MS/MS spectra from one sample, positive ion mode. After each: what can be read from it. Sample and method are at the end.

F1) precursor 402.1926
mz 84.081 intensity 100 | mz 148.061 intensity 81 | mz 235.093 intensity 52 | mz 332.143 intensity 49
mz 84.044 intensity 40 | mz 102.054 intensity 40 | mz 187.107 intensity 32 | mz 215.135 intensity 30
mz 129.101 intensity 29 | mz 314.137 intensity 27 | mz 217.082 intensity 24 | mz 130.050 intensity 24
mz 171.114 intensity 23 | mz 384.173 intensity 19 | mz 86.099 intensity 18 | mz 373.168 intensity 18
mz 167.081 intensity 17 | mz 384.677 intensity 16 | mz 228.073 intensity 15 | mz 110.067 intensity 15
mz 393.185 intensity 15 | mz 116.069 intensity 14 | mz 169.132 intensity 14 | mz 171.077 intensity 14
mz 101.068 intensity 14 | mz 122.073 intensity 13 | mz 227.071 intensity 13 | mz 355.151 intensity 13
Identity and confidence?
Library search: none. No confident formula. By mass alone: 130.050 C5H8NO3+, 102.054 C4H8NO2+, 84.081 C5H10N+. Retention 0.7 min.

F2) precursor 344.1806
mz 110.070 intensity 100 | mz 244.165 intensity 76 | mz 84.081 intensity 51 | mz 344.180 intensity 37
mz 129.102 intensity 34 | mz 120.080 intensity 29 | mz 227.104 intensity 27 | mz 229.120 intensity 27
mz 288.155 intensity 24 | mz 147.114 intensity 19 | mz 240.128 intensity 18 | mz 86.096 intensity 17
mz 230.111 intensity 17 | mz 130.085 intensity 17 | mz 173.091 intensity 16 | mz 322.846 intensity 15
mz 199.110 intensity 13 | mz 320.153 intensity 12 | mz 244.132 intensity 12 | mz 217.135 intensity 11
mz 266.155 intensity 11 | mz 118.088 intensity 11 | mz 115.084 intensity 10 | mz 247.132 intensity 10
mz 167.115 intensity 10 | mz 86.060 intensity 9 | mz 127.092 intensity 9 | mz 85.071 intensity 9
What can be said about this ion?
Likely formula C15H25N3O6 ([M+H]+, ion C15H26N3O6+). Retention 0.7 min.
Annotated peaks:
- 84.081 C5H10N+
- 86.060 C4H8NO+
- 86.096 C5H12N+
- 110.070 C5H8N3+
- 120.080 C8H10N+
- 129.102 C6H13N2O+
- 130.085 C6H12NO2+
- 173.091 C7H13N2O3+ (loss of C8H13NO3)
- 227.104 C13H13N3O+•
- 229.120 C13H15N3O+•
- 244.165 C11H22N3O3+ (loss of C4H4O3)
- 247.132 C13H17N3O2+•
- 288.155 C12H22N3O5+ (loss of C3H4O)
- 344.180 C15H26N3O6+ (precursor)

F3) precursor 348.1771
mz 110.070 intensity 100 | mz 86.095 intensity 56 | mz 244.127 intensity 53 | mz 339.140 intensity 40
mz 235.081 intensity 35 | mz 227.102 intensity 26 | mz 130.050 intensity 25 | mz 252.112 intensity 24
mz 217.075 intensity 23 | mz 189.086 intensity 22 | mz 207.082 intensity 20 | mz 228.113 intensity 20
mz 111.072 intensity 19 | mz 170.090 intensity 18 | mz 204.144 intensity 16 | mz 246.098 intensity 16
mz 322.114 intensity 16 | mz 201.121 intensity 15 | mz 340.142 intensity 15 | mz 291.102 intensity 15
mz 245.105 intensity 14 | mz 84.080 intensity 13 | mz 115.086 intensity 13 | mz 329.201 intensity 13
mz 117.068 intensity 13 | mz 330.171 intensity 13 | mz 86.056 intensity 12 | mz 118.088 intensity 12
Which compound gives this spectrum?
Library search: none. No confident formula. By mass alone: 115.086 C5H11N2O+, 86.095 C5H12N+, 84.080 C5H10N+. Retention 0.7 min.

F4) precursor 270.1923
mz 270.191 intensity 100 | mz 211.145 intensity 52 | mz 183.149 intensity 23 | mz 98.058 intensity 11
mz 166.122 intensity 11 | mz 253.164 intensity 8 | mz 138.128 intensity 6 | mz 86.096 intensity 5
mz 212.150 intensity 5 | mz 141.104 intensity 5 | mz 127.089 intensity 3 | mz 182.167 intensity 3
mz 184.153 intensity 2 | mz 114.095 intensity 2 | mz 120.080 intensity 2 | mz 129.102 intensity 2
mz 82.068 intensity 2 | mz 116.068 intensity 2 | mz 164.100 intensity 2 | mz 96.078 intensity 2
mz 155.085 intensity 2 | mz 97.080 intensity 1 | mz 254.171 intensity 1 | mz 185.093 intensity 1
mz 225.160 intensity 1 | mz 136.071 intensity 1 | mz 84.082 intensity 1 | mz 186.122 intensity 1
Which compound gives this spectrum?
Tentatively cyclo(L-Leu-Arg), CC(C)CC1NC(=O)C(CCCNC(=N)N)NC1=O or a related isomer (C12H23N5O2, [M+H]+). Retention 0.8 min.
Annotated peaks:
- 86.096 C5H12N+ (loss of C7H12N4O2)
- 138.128 C9H16N+ (loss of C3H8N4O2)
- 166.122 C10H16NO+ (loss of C2H8N4O)
- 183.149 C10H19N2O+ (loss of C2H5N3O)
- 211.145 C11H19N2O2+ (loss of CH5N3)
- 253.164 C12H21N4O2+ (loss of NH3)
- 270.191 C12H24N5O2+ (precursor)
Structure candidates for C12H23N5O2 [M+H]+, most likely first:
- cyclo(L-Leu-Arg), CC(C)CC1NC(=O)C(CCCNC(=N)N)NC1=O: 0.44
- CCC(C)C1NC(=O)C(CCCNC(=N)N)NC1=O (in silico): 0.07
- not listed: 0.49

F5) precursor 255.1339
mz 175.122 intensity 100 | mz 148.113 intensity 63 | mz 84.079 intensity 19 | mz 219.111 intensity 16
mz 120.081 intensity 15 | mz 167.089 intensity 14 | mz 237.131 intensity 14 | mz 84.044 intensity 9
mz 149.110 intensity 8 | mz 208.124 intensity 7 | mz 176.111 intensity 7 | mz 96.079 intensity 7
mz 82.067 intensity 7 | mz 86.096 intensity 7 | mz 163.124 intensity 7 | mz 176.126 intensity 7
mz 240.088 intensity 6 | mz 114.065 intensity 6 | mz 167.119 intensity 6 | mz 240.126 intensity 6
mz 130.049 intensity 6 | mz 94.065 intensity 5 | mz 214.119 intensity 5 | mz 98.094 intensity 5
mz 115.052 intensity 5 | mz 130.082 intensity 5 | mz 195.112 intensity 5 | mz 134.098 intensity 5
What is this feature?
Tentatively pyrraline, NC(CCCCn1c(C=O)ccc1CO)C(=O)O or a related isomer (C12H18N2O4, [M+H]+). Class: Carboxylic acids and derivatives. Retention 0.8 min.
Annotated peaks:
- 84.044 C4H6NO+ (loss of C8H13NO3)
- 86.096 C5H12N+ (loss of C7H7NO4)
- 94.065 C6H8N+ (loss of C6H11NO4)
- 120.081 C8H10N+ (loss of C4H9NO4)
- 130.049 C5H8NO3+ (loss of C7H11NO)
- 148.113 C10H14N+ (loss of C2H5NO4)
- 163.124 C10H15N2+ (loss of C2H4O4)
- 167.119 C9H15N2O+ (loss of C3H4O3)
- 175.122 C11H15N2+ (loss of CH4O4)
- 195.112 C10H15N2O2+ (loss of C2H4O2)
- 219.111 C12H15N2O2+ (loss of 2 H2O)
Structure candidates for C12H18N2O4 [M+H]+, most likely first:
- pyrraline, NC(CCCCn1c(C=O)ccc1CO)C(=O)O: 0.41
- not listed: 0.59

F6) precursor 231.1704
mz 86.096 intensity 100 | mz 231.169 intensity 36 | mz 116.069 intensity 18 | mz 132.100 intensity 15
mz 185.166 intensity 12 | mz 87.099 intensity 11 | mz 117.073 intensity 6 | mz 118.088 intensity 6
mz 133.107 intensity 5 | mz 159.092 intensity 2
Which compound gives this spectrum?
Likely formula C11H22N2O3 ([M+H]+, ion C11H23N2O3+). This scan alone may not settle the call. Retention 0.8 min.
Annotated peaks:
- 86.096 C5H12N+ (loss of C6H11NO3)
- 132.100 C6H14NO2+ (loss of C5H9NO)
- 231.169 C11H23N2O3+ (precursor)
Structure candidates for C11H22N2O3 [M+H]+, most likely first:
- CCCCNCC(=O)NC(C(=O)O)C(C)C: 0.30
- H-Ile-Val-OH, CCC(C)C(N)C(=O)NC(C(=O)O)C(C)C: 0.03
- Valylleucine, CC(C)CC(NC(=O)C(N)C(C)C)C(=O)O: 0.03
- not listed: 0.64

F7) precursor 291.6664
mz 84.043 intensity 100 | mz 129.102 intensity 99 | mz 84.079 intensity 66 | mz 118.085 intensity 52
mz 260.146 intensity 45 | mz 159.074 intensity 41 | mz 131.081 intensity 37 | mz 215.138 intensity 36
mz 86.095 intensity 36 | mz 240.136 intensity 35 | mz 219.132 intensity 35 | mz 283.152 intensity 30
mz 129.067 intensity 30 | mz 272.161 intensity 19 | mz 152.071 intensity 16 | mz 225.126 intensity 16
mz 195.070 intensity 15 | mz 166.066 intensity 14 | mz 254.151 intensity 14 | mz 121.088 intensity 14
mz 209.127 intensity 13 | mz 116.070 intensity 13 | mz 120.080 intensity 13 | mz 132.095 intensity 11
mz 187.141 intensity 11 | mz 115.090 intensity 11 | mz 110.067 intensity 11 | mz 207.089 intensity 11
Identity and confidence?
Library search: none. No confident formula. By mass alone: 86.095 C5H12N+, 84.079 C5H10N+. Retention 0.8 min.

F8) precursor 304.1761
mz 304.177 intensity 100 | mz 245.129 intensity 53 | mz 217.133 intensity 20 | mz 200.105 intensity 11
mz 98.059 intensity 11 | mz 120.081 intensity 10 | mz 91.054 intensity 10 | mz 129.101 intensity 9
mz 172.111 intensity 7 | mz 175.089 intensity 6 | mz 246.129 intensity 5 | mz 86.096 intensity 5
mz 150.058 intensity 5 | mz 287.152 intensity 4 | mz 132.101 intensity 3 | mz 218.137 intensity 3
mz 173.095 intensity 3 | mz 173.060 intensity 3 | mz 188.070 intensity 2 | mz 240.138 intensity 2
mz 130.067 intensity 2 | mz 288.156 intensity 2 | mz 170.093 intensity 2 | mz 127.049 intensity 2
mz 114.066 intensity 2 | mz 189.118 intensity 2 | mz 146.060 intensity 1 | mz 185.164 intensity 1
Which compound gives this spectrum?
[M+H]+ of C15H21N5O2; probably N=C(N)NCCCC1NC(=O)C(Cc2ccccc2)NC1=O or a near isomer. Retention 0.8 min.
Annotated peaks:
- 86.096 C5H12N+
- 91.054 C7H7+
- 98.059 C5H8NO+
- 120.081 C8H10N+ (loss of C7H12N4O2)
- 129.101 C6H13N2O+ (loss of C9H9N3O)
- 132.101 C6H14NO2+ (loss of C9H8N4)
- 172.111 C12H14N+ (loss of C3H8N4O2)
- 173.060 C11H9O2+ (loss of C4H13N5)
- 188.070 C11H10NO2+ (loss of C4H12N4)
- 217.133 C13H17N2O+ (loss of C2H5N3O)
- 245.129 C14H17N2O2+ (loss of CH5N3)
- 304.177 C15H22N5O2+ (precursor)
Structure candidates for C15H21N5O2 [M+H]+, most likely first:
- N=C(N)NCCCC1NC(=O)C(Cc2ccccc2)NC1=O: 0.72
- not listed: 0.28

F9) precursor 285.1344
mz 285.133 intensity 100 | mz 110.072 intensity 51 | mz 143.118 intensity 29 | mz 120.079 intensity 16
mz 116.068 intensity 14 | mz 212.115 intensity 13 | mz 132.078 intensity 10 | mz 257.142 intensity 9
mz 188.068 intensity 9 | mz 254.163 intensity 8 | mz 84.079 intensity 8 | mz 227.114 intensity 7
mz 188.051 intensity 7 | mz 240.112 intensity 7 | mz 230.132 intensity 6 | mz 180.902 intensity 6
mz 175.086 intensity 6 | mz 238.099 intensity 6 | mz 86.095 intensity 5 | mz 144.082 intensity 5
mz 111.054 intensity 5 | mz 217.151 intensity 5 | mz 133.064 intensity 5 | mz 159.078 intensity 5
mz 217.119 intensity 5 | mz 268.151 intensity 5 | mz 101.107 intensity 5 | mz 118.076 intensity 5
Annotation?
Tentative composition C15H17N4O2+. This scan alone may not settle the call. Retention 0.8 min.

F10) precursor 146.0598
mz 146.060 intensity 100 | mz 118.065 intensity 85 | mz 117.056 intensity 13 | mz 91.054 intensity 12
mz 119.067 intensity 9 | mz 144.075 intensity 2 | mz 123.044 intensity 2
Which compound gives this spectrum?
Ion formula C9H8NO+; adduct and structure open. This scan alone may not settle the call. Retention 0.9 min.
Annotated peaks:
- 91.054 C7H7+ (loss of C2HNO)
- 118.065 C8H8N+ (loss of CO)
- 146.060 C9H8NO+ (precursor)

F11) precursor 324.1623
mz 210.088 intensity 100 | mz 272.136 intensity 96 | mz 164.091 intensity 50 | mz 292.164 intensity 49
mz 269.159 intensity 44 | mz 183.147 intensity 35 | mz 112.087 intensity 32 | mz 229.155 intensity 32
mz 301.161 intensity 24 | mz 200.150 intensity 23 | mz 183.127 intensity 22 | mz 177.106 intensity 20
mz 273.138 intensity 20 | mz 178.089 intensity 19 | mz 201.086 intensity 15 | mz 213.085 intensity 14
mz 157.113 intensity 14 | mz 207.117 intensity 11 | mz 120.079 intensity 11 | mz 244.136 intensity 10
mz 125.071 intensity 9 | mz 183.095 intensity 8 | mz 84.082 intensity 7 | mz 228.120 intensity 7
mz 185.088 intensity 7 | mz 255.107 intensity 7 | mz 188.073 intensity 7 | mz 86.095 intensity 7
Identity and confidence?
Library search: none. No confident formula. By mass alone: 86.095 C5H12N+, 84.082 C5H10N+. Retention 0.9 min.

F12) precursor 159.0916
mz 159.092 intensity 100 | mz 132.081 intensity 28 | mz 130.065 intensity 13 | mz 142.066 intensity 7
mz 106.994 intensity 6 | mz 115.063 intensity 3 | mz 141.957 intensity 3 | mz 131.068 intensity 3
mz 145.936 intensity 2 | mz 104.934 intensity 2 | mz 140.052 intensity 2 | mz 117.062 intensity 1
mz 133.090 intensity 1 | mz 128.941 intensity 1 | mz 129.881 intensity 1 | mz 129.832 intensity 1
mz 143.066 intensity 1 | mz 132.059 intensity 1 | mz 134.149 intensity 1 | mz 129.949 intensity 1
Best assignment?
Ion formula C10H11N2+; adduct and structure open. This scan alone may not settle the call. Retention 0.9 min.
Annotated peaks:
- 130.065 C9H8N+ (loss of CH3N)
- 132.081 C9H10N+ (loss of HCN)
- 142.066 C10H8N+ (loss of NH3)
- 159.092 C10H11N2+ (precursor)
Structure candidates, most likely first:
- 1,2,3,4-tetrahydropyrrolo[2,3-b]indole, c1ccc2c3c([nH]c2c1)NCC3 as [M+H]+: 0.17
- 2-amino-1-(1H-indol-3-yl)ethanol, NCC(O)c1c[nH]c2ccccc12 as [M+H-H2O]+: 0.03
- not listed: 0.80

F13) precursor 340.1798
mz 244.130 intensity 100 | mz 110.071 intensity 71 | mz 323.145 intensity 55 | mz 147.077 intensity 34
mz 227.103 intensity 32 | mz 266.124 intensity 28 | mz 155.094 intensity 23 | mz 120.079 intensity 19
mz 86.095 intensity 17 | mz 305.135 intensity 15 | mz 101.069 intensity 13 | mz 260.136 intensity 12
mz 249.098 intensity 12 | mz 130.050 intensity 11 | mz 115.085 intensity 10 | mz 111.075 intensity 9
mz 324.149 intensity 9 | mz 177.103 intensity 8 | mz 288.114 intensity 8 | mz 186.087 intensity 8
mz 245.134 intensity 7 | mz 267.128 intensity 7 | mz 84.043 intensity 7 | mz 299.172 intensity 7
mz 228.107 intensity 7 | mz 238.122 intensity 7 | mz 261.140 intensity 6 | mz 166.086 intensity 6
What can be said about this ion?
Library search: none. No confident formula. By mass alone: 130.050 C5H8NO3+, 86.095 C5H12N+. Retention 0.9 min.

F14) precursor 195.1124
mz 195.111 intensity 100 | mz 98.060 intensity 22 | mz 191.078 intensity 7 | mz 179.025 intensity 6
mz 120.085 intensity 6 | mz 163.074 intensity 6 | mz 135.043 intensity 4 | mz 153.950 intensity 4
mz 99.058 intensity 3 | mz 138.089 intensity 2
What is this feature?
Tentative composition C10H15N2O2+. Retention 0.9 min.

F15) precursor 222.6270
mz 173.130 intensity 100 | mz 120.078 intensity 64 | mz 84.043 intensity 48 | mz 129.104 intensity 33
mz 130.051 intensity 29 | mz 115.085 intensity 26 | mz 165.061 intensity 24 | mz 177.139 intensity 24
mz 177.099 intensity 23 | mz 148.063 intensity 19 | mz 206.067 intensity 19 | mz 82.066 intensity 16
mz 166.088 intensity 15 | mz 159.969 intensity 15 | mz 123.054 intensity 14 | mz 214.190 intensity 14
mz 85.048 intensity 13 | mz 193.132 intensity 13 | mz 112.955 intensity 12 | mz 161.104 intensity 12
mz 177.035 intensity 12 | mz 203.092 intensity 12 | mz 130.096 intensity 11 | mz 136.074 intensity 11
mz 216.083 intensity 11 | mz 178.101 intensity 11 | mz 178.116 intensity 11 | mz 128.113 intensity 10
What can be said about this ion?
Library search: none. No confident formula. Retention 0.9 min.

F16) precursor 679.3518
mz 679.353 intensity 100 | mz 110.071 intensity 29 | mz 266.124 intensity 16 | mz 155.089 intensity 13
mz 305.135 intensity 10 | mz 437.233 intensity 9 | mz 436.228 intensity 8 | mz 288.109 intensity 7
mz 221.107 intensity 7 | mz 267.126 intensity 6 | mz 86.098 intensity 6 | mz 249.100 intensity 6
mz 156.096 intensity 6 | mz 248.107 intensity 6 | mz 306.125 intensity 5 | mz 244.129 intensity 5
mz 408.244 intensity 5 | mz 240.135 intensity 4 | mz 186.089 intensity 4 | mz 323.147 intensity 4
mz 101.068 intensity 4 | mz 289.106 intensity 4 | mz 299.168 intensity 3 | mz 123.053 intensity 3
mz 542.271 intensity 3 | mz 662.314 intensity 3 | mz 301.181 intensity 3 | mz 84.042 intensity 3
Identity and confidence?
Tentative composition C29H47N10O9+. Retention 0.9 min.
Annotated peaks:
- 110.071 C5H8N3+
- 221.107 C15H13N2+
- 240.135 C11H18N3O3+
- 679.353 C29H47N10O9+ (precursor)
Structure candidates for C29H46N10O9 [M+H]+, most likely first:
- CC(C)CC(NC(=O)CNC(=O)C(CCC(N)=O)NC(=O)C(N)Cc1cnc[nH]1)C(=O)N1CCCC1C(=O)NC(CCC(N)=O)C(=O)O: 0.38
- CCC(C)C(NC(=O)C(CCC(N)=O)NC(=O)C(N)Cc1cnc[nH]1)C(=O)NC(CCC(N)=O)C(=O)NCC(=O)N1CCCC1C(=O)O (in silico): 0.03
- not listed: 0.59

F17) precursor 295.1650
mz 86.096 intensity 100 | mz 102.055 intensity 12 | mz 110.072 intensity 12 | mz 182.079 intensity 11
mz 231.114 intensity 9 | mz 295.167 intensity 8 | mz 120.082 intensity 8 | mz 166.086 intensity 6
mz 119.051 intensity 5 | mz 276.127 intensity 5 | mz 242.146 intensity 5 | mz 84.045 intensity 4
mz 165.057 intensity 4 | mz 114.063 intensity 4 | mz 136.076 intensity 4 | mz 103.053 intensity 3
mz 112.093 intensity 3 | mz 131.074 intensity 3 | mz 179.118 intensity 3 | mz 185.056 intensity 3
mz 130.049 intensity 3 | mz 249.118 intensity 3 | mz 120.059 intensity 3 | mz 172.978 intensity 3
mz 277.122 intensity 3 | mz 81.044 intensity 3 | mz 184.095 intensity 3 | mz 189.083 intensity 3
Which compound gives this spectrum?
Tentatively H-Leu-Tyr-OH, CC(C)CC(N)C(=O)NC(Cc1ccc(O)cc1)C(=O)O or a related isomer (C15H22N2O4, [M+H]+). Class: Carboxylic acids and derivatives. Retention 1.0 min.
Annotated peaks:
- 86.096 C5H12N+
- 102.055 C4H8NO2+ (loss of C11H15NO2)
- 166.086 C9H12NO2+ (loss of C6H11NO2)
- 182.079 C9H12NO3+ (loss of C6H11NO)
- 231.114 C13H15N2O2+ (loss of C2H8O2)
- 295.167 C15H23N2O4+ (precursor)
Structure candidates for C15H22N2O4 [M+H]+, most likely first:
- H-Leu-Tyr-OH, CC(C)CC(N)C(=O)NC(Cc1ccc(O)cc1)C(=O)O: 0.52
- Ile-Tyr, CCC(C)C(N)C(=O)NC(Cc1ccc(O)cc1)C(=O)O: 0.11
- not listed: 0.37

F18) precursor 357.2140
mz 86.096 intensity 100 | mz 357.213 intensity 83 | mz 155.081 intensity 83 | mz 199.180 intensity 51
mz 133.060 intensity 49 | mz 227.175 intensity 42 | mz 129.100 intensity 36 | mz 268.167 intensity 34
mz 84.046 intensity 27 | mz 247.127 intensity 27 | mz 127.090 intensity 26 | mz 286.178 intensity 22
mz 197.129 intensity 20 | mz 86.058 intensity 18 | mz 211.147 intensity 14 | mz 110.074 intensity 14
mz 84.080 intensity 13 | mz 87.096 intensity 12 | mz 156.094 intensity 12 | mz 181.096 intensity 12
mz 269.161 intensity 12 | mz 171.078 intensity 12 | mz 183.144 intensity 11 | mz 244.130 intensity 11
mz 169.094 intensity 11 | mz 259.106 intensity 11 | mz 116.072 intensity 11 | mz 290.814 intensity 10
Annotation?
Tentative composition C16H29N4O5+. This scan alone may not settle the call. Retention 1.0 min.
Annotated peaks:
- 84.080 C5H10N+
- 86.096 C5H12N+
- 133.060 C4H9N2O3+
- 155.081 C7H11N2O2+
- 156.094 C12H12+•
- 171.078 C10H9N3+•
- 181.096 C9H13N2O2+ (loss of C7H16N2O3)
- 197.129 C10H17N2O2+ (loss of C6H12N2O3)
- 199.180 C11H23N2O+ (loss of C5H6N2O4)
- 227.175 C12H23N2O2+ (loss of C4H6N2O3)
- 244.130 C10H18N3O4+ (loss of C6H11NO)
- 247.127 C10H19N2O5+ (loss of C6H10N2)
- 269.161 C12H21N4O3+ (loss of C4H8O2)
- 357.213 C16H29N4O5+ (precursor)

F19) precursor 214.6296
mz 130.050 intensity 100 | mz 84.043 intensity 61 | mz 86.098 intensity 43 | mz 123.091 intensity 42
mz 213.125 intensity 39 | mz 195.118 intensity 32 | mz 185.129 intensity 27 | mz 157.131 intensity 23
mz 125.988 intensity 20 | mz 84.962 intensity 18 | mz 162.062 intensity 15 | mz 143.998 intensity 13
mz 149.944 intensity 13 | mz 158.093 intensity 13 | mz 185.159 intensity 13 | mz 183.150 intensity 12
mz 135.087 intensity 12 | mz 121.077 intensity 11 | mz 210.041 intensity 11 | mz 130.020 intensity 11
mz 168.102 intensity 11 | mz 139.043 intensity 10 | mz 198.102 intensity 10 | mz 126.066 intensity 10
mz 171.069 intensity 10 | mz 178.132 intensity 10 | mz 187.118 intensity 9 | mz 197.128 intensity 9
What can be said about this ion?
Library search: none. No confident formula. Retention 1.0 min.

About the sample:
Species named by the depositors: Homo sapiens
Acquired on: maXis
Study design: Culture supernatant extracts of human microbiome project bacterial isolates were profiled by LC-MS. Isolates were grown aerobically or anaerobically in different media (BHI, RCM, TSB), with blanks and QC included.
Sample metadata: extract: SPE, 100% methanol elution; medium: reinforced clostridial medium; material: culture supernatant; setting: anaerobic; strain: Lactobacillus vaginalis EX336960VC11; method: C18 reverse phase, positive ESI, maXis Impact HD
Study: HMP cultures full set
